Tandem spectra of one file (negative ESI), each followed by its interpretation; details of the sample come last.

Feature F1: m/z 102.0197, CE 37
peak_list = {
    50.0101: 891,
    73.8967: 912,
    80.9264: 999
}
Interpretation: The ion is C3H4NO3-. Much of the strong signal is not assigned to this ion. The spectrum may be mixed. RT = 35.7 min

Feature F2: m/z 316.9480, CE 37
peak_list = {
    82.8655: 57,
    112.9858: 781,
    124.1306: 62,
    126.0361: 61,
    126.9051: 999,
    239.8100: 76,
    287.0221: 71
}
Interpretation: Reads as inorganic or metal-containing ion. Estimated probability 0.65. The spectrum may be mixed. RT = 35.7 min

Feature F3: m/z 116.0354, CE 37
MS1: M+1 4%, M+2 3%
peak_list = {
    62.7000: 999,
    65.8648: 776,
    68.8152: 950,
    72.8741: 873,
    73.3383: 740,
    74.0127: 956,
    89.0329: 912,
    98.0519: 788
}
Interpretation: The ion is C4H6NO3-. Much of the strong signal is not assigned to this ion. RT = 35.7 min

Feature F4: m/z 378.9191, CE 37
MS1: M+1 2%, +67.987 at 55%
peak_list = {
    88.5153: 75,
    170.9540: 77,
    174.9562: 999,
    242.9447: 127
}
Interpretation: Reads as inorganic or metal-containing ion. A better scan would help confirm this. Estimated probability 0.78. RT = 35.7 min

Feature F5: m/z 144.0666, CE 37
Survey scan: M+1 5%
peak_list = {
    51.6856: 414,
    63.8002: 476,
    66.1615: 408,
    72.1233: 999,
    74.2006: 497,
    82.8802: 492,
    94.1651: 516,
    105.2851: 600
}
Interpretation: The ion is C6H10NO3-. A better scan would help confirm this. Much of the strong signal is not assigned to this ion. RT = 35.7 min

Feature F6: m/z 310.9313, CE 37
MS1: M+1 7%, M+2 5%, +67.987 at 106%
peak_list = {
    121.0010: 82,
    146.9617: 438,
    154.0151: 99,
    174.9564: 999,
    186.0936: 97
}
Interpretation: Reads as inorganic or metal-containing ion. Estimated probability 0.65. RT = 35.7 min

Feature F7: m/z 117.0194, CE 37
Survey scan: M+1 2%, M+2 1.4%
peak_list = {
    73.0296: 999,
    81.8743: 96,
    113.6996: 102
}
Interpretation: C4H5O4-; most likely C4H6O4 as [M-H]-. No structure assigned. A better scan would help confirm this. Estimated probability 0.72. RT = 35.8 min.
Ranked candidates for C4H6O4 [M-H]-: 2-acetyloxyacetic acid, CC(=O)OCC(=O)O: 0.07 | methyl 3-hydroxy-2-oxopropanoate, COC(=O)C(=O)CO (in silico): 0.07 | Diacetyl peroxide, CC(=O)OOC(C)=O: 0.03 | other: 0.83
Assigned peaks: 73.0296 C3H5O2- loss of CO2

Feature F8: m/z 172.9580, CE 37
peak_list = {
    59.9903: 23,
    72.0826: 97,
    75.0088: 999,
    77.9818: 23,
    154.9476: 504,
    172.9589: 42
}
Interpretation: Mass differences fit H2O to 154.9476. The spectrum may be mixed. RT = 35.8 min

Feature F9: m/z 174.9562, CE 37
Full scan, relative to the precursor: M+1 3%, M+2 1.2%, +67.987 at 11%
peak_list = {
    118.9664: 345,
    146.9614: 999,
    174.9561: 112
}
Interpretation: Reads as inorganic or metal-containing ion. Estimated probability 0.80. RT = 35.8 min

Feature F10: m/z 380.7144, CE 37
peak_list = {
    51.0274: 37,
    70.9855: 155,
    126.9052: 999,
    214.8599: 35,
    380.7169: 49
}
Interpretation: Reads as inorganic or metal-containing ion. Estimated probability 0.65. RT = 35.9 min

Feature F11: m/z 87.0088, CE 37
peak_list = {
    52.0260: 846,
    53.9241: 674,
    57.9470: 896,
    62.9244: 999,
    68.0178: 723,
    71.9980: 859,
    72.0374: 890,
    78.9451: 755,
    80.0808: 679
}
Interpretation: Best ion formula, uncertain: C3H3O3-. Much of the strong signal is not assigned to this ion. RT = 35.9 min

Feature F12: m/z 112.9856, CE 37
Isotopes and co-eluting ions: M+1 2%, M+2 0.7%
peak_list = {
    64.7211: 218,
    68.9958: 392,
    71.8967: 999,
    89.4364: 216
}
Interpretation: The ion is C2F3O2-. A better scan would help confirm this. Much of the strong signal is not assigned to this ion. RT = 36.0 min

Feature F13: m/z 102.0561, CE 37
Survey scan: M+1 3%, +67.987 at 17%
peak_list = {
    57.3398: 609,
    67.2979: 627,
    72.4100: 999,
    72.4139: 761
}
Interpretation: Best ion formula, uncertain: C4H8NO2-. Possibly formed in the source. Much of the strong signal is not assigned to this ion. RT = 36.0 min

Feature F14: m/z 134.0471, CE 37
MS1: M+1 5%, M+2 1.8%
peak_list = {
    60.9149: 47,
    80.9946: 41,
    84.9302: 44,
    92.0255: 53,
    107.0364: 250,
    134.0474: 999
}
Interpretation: Likely Adenine, Nc1nc[nH]c2ncnc1-2 (C5H5N5, [M-H]-). Estimated probability 0.72. RT = 36.0 min.
Ranked candidates for C5H5N5 [M-H]-: Adenine, Nc1nc[nH]c2ncnc1-2: 0.72 | 1H-Pyrazolo[3,4-d]pyrimidin-4-amine, Nc1ncnc2[nH]ncc12: 0.03 | other: 0.25
Assigned peaks: 92.0255 C4H2N3- loss of CH2N2 | 107.0364 C4H3N4- loss of HCN | 134.0474 precursor

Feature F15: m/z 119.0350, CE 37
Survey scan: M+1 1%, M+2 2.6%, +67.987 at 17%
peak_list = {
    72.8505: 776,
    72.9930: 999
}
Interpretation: C4H7O4-; most likely C4H8O4 as [M-H]-. No structure assigned. A better scan would help confirm this. Estimated probability 0.81. RT = 36.0 min.
Ranked candidates: 4-Deoxythreonic acid, CC(O)C(O)C(=O)O as [M-H]-: 0.37 | Hydroxyacetone, CC(=O)CO as [M+HCOO]-: 0.05 | other: 0.58
Assigned peaks: 72.9930 C2HO3- loss of C2H6O

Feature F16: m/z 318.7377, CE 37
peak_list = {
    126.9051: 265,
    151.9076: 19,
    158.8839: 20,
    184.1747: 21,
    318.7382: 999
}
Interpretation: Reads as inorganic or metal-containing ion. Estimated probability 0.65. RT = 36.0 min

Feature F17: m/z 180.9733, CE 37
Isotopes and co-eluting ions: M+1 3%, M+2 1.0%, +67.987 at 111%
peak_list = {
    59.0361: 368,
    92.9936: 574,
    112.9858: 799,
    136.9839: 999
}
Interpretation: Reads as inorganic or metal-containing ion. Estimated probability 0.80. RT = 36.0 min

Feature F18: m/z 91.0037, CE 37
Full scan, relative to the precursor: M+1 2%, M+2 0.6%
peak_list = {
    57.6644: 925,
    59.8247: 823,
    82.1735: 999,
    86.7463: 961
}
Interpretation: The ion is C2H3O4-. Another ion of the same compound would help confirm this. Much of the strong signal is not assigned to this ion. RT = 36.0 min

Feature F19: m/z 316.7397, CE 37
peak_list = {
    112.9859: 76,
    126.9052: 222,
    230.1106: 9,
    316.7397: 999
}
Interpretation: Reads as inorganic or metal-containing ion. A better scan would help confirm this. Estimated probability 0.78. RT = 36.0 min

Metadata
Species: Mus musculus
Instrument: Thermo Q Exactive Plus Orbitrap
Genotype: wild type
Material: primary hepatocytes
Treatment: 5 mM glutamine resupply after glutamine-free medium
Time: 60 min after glutamine
Run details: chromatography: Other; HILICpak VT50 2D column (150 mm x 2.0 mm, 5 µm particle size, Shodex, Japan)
Dataset: GLS2KO vs WT mouse hepatocytes
